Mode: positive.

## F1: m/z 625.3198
83.086 2 C6H11+
93.070 1 C7H9+
97.101 5 C7H13+
107.086 2 C8H11+
109.065 1 C7H9O+
109.102 1 C8H13+
125.096 7
135.081 1 C9H11O+
171.102 1 C9H15O3+
189.113 5 C9H17O4+
211.094 21 C9H16NaO4+
227.128 11 C12H19O4+
437.215 25 C21H34NaO8+ (C9H16O4 lost)
625.319 100 C30H50NaO12+ (precursor)
Interpretation: Tentative composition C30H50NaO12+. Retention time: 314 s.

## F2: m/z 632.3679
95.086 26 C7H11+
97.101 35 C7H13+
107.086 24 C8H11+
109.102 25 C8H13+
119.086 25 C9H11+
125.096 56
133.101 27 C10H13+
137.096 39 C9H13O+
189.113 38 C9H17O4+
227.128 100 C12H19O4+
239.128 38 C13H19O4+
253.144 22 C14H21O4+
409.222 38 C22H33O7+
427.233 28 C22H35O8+
Interpretation: Tentative composition C31H54NO12+. Estimated probability 0.56. Retention time: 319 s.

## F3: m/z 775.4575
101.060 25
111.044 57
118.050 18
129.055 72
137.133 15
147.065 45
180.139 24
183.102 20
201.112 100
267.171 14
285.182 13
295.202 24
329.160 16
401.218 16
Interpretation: Small ions: 147.065 C6H11O4+, 137.133 C10H17+, 129.055 C6H9O3+, 118.050 C4H8NO3+, 111.044 C6H7O2+, 101.060 C5H9O2+. No formula scored well. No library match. Retention time: 312 s.

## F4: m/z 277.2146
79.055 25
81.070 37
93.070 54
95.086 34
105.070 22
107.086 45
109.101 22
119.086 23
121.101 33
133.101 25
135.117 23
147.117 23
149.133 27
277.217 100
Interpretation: Small ions: 149.133 C11H17+, 147.117 C11H15+, 135.117 C10H15+, 133.101 C10H13+, 119.086 C9H11+, 109.101 C8H13+, 107.086 C8H11+, 105.070 C8H9+, 95.086 C7H11+, 93.070 C7H9+, 81.070 C6H9+, 79.055 C6H7+. Ranked ion formulas (unconfirmed): C16H30NaO2+ 0.15. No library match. Retention time: 310 s.

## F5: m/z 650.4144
97.065 11 C6H9O+
115.076 100 C6H11O2+
141.091 14 C8H13O2+
159.102 56 C8H15O3+
229.144 6 C12H21O4+
255.159 3
273.170 16 C14H25O5+
387.239 5 C20H35O7+
501.307 3
615.374 3
Interpretation: C32H60NO12+; most likely C32H56O12 as [M+NH4]+. No structure assigned. Estimated probability 0.73. Retention time: 329 s.

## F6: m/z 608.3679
81.070 12 C6H9+
93.070 11 C7H9+
97.065 26 C6H9O+
99.044 71 C5H7O2+
115.075 100 C6H11O2+
117.055 14 C5H9O3+
125.096 11
141.091 25 C8H13O2+
159.102 58 C8H15O3+
169.086 20 C9H13O3+
227.128 17 C12H19O4+
231.122 30 C11H19O5+
273.170 12 C14H25O5+
573.326 14 C29H49O11+ (H2O + NH3 lost)
Interpretation: C29H54NO12+; most likely C29H50O12 as [M+NH4]+. No structure assigned. A better scan would help confirm this. Estimated probability 0.77. Retention time: 309 s.

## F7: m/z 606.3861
97.101 71 C7H13+
107.086 38 C8H11+
121.101 39
125.096 100
139.112 56 C9H15O+
189.112 77 C9H17O4+
203.128 58 C10H19O4+
227.128 83 C12H19O4+
241.144 56 C13H21O4+
383.244 43 C21H35O6+
401.254 63 C21H37O7+
429.249 42 C22H37O8+ (C8H19NO3 lost)
553.335 49
571.350 33 C30H51O10+ (H2O + NH3 lost)
Interpretation: Tentative composition C30H56NO11+. Retention time: 319 s.

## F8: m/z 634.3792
97.101 54 C7H13+
107.086 23 C8H11+
121.101 25
125.096 76
139.112 41 C9H15O+
153.091 23 C9H13O2+
189.112 65 C9H17O4+
203.128 36 C10H19O4+
227.128 100 C12H19O4+
241.144 53 C13H21O4+
397.223 25 C21H33O7+
411.238 52 C22H35O7+
415.234 24 C21H35O8+
429.249 49 C22H37O8+
Interpretation: Tentative composition C31H56NO12+. Retention time: 323 s.

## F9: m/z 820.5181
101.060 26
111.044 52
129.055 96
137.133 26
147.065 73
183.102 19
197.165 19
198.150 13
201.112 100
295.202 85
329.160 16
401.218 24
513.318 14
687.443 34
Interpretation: Small ions: 147.065 C6H11O4+, 137.133 C10H17+, 129.055 C6H9O3+, 111.044 C6H7O2+, 101.060 C5H9O2+. No formula scored well. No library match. Retention time: 321 s.

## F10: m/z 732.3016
83.086 5 C6H11+
101.096 3
117.034 9 C8H5O+
137.060 16 C8H9O2+
137.133 6 C10H17+
145.029 49 C9H5O2+
163.076 3
177.055 100 C10H9O3+
180.138 4 C11H18NO+
203.107 3
315.264 3
341.243 4
599.437 6
Interpretation: [M+NH4]+ of C40H42O12; best candidate, uncertain: COc1cc(C=CC(=O)OCC(Cc2ccc(O)c(OC)c2)C(COC(=O)C=Cc2ccc(O)c(OC)c2)Cc2ccc(O)c(OC)c2)ccc1O. Likely class: Dibenzylbutane lignans. Estimated probability 0.63. Retention time: 316 s.
Possible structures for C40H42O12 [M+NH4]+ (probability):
COc1cc(C=CC(=O)OCC(Cc2ccc(O)c(OC)c2)C(COC(=O)C=Cc2ccc(O)c(OC)c2)Cc2ccc(O)c(OC)c2)ccc1O (0.63)
COc1ccc(C=CC(=O)OCC(Cc2ccc(O)c(OC)c2)C(COC(=O)C=Cc2ccc(O)c(OC)c2)Cc2ccc(O)c(OC)c2)cc1O (0.07)
none of these (0.30)

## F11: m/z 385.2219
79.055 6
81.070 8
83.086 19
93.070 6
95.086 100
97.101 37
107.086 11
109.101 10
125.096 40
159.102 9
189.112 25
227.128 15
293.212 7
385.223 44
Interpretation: Ranked ion formulas (unconfirmed): C20H33O7+ 0.87. If C20H33O7+: fragments: 293.212 C18H29O3+, 227.128 C12H19O4+, 189.112 C9H17O4+, 159.102 C8H15O3+, 109.101 C8H13+, 107.086 C8H11+, 97.101 C7H13+, 95.086 C7H11+, 93.070 C7H9+, 83.086 C6H11+, 81.070 C6H9+, 79.055 C6H7+. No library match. Retention time: 318 s.

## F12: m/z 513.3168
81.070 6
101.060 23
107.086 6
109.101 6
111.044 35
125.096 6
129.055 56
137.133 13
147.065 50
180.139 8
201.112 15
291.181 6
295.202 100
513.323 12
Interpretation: Small ions: 147.065 C6H11O4+, 137.133 C10H17+, 129.055 C6H9O3+, 111.044 C6H7O2+, 109.101 C8H13+, 107.086 C8H11+, 101.060 C5H9O2+, 81.070 C6H9+. Ranked ion formulas (unconfirmed): C26H45N2O8+ 0.11. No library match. Retention time: 321 s.

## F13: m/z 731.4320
91.075 13 C4H11O2+
95.086 13 C7H11+
101.060 29 C5H9O2+
111.044 56 C6H7O2+
129.055 89 C6H9O3+
137.133 35 C10H17+
147.066 78 C6H11O4+
183.101 19 C10H15O3+
197.166 28 C11H21N2O+
198.149 13 C11H20NO2+
201.112 80 C10H17O4+
295.202 100 C16H27N2O3+
329.160 13 C16H25O7+
615.388 22 C31H55N2O10+ (C5H8O3 lost)
Interpretation: Tentative composition C36H63N2O13+. Estimated probability 0.51. Retention time: 310 s.

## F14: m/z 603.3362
83.086 16 C6H11+
97.101 55 C7H13+
107.086 20 C8H11+
125.096 76
153.091 31 C9H13O2+
171.102 18 C9H15O3+
189.112 69 C9H17O4+
227.128 100 C12H19O4+
245.138 12 C12H21O5+
379.212 11 C21H31O6+
397.222 41 C21H33O7+
415.233 42 C21H35O8+ (C9H16O4 lost)
567.318 13 C30H47O10+ (2 H2O lost)
585.324 10
Interpretation: Tentative composition C30H51O12+. Retention time: 313 s.

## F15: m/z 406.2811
83.086 8 C6H11+
93.070 7 C7H9+
97.101 30 C7H13+
107.086 13 C8H11+
109.101 13 C8H13+
125.096 58
127.112 24 C8H15O+
145.122 7 C8H17O2+
171.102 14 C9H15O3+
189.113 46 C9H17O4+
201.149 100 C11H21O3+
227.128 65
245.139 63 C12H21O5+ (C8H19NO2 lost)
371.244 43 C20H35O6+ (H2O + NH3 lost)
Interpretation: Tentative composition C20H40NO7+. Retention time: 328 s.

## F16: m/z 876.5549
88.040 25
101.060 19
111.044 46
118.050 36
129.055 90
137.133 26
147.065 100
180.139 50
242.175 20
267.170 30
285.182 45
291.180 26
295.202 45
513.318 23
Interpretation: Small ions: 147.065 C6H11O4+, 137.133 C10H17+, 129.055 C6H9O3+, 118.050 C4H8NO3+, 111.044 C6H7O2+, 101.060 C5H9O2+, 88.040 C3H6NO2+. No formula scored well. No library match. Retention time: 313 s.

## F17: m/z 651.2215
95.086 5 C7H11+
97.065 12 C6H9O+
115.076 81 C6H11O2+
116.079 19
141.092 6 C8H13O2+
159.102 42 C8H15O3+
160.106 17
186.234 5
273.171 5 C14H25O5+
337.105 100 C18H18NaO5+
388.242 6
463.285 29
519.207 4
569.663 5
Interpretation: Tentative composition C36H36NaO10+. Estimated probability 0.76. Retention time: 327 s.

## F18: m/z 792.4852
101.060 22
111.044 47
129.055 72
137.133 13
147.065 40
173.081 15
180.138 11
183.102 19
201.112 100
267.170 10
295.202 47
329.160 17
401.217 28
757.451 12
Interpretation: Small ions: 173.081 C8H13O4+, 147.065 C6H11O4+, 137.133 C10H17+, 129.055 C6H9O3+, 111.044 C6H7O2+, 101.060 C5H9O2+. No formula scored well. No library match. Retention time: 317 s.

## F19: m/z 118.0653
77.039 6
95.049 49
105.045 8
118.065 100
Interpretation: Tentative composition C8H8N+. Retention time: 326 s.

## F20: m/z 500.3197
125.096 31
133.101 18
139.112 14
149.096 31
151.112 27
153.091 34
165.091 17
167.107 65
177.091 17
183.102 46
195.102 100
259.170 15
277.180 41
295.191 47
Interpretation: Small ions: 151.112 C10H15O+, 149.096 C10H13O+, 139.112 C9H15O+, 133.101 C10H13+. No formula scored well. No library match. Retention time: 309 s.

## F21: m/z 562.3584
83.086 45 C6H11+
95.086 75 C7H11+
97.101 55 C7H13+
107.086 28 C8H11+
109.101 32 C8H13+
111.081 25 C7H11O+
125.096 100
175.097 26 C8H15O4+
189.112 57 C9H17O4+
227.128 56 C12H19O4+
355.211 30 C19H31O6+
369.228 30 C20H33O6+ (C8H19NO4 lost)
385.222 41 C20H33O7+ (C8H19NO3 lost)
527.322 52 C28H47O9+ (H2O + NH3 lost)
Interpretation: Tentative composition C28H52NO10+. Retention time: 318 s.

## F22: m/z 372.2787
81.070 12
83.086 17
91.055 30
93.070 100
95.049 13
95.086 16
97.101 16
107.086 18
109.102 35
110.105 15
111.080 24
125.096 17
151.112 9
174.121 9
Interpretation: Small ions: 151.112 C10H15O+, 111.080 C7H11O+, 109.102 C8H13+, 107.086 C8H11+, 97.101 C7H13+, 95.086 C7H11+, 95.049 C6H7O+, 93.070 C7H9+, 91.055 C7H7+, 83.086 C6H11+, 81.070 C6H9+. Commonly read as 91.055 (benzyl or tropylium), though other structures fit. No formula scored well. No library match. Retention time: 323 s.

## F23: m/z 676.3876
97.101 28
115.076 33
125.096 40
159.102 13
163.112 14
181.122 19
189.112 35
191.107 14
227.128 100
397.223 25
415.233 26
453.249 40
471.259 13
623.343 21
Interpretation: Small ions: 163.112 C11H15O+, 159.102 C8H15O3+, 115.076 C6H11O2+, 97.101 C7H13+. No formula scored well. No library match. Retention time: 315 s.

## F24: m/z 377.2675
81.070 53 C6H9+
93.070 62 C7H9+
95.086 66 C7H11+
99.044 67 C5H7O2+
105.070 53 C8H9+
107.086 100 C8H11+
119.086 57 C9H11+
121.101 62
123.081 69 C8H11O+
125.096 100
127.112 64 C8H15O+
133.101 68 C10H13+
147.117 64 C11H15+
149.096 59 C10H13O+
Interpretation: Tentatively the lipid MG 18:2 (C21H38O4, [M+Na]+). Another ion of the same compound would help confirm this. Estimated probability 0.65. Retention time: 309 s.

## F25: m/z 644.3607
81.070 23 C6H9+
83.049 17 C5H7O+
83.086 18 C6H11+
93.070 19 C7H9+
97.101 18 C7H13+
107.086 23 C8H11+
111.081 17 C7H11O+
125.096 37
163.112 33 C11H15O+
189.113 22 C9H17O4+
213.112 26 C11H17O4+
227.128 100 C12H19O4+
383.207 25 C20H31O7+
609.328 21
Interpretation: Tentative composition C30H55NNaO12+. Another ion of the same compound would help confirm this. Estimated probability 0.68. Retention time: 324 s.

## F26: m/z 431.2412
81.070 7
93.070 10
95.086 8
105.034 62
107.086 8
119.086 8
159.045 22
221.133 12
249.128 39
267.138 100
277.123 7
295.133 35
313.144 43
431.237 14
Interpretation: Small ions: 119.086 C9H11+, 107.086 C8H11+, 95.086 C7H11+, 93.070 C7H9+, 81.070 C6H9+. No formula scored well. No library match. Retention time: 323 s.

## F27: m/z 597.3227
81.070 2 C6H9+
83.086 2 C6H11+
93.070 2 C7H9+
97.101 6 C7H13+
107.086 4 C8H11+
125.096 9
183.100 5 C8H16NaO3+
189.112 5 C9H17O4+
211.094 12 C9H16NaO4+
227.128 8 C12H19O4+
249.109 2 C12H18NaO4+
409.220 21 C20H34NaO7+ (C9H16O4 lost)
437.215 8 C21H34NaO8+ (C8H16O3 lost)
597.324 100 C29H50NaO11+ (precursor)
Interpretation: Tentative composition C29H50NaO11+. Retention time: 308 s.

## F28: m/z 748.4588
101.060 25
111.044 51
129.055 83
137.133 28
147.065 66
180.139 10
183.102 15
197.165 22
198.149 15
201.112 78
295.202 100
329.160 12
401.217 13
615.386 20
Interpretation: Small ions: 147.065 C6H11O4+, 137.133 C10H17+, 129.055 C6H9O3+, 111.044 C6H7O2+, 101.060 C5H9O2+. No formula scored well. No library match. Retention time: 309 s.

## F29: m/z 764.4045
83.050 6 C5H7O+
101.060 27 C5H9O2+
111.044 63 C6H7O2+
125.096 5
129.055 70 C6H9O3+
147.066 32 C6H11O4+
183.102 35 C10H15O3+
201.112 100 C10H17O4+
227.128 5 C12H19O4+
255.160 9 C14H23O4+
329.160 11 C16H25O7+
401.217 28 C20H33O8+
529.266 5 C26H41O11+
601.322 6 C30H49O12+ (C6H13NO4 lost)
Interpretation: C36H62NO16+; most likely C36H58O16 as [M+NH4]+. No structure assigned. A better scan would help confirm this. Estimated probability 0.73. Retention time: 322 s.
Possible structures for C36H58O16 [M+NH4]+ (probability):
O=C(O)CCCCC(=O)OCCCCOC(=O)CCCCC(=O)OCCCCOC(=O)CCCCC(=O)OCCCCOC(=O)CCCCC(=O)O (in silico) (0.12)
none of these (0.88)

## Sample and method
Source given for the study: Homo sapiens
Mass spectrometer: Q Exactive
Sample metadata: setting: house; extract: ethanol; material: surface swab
Data set: Homechem LCMS data
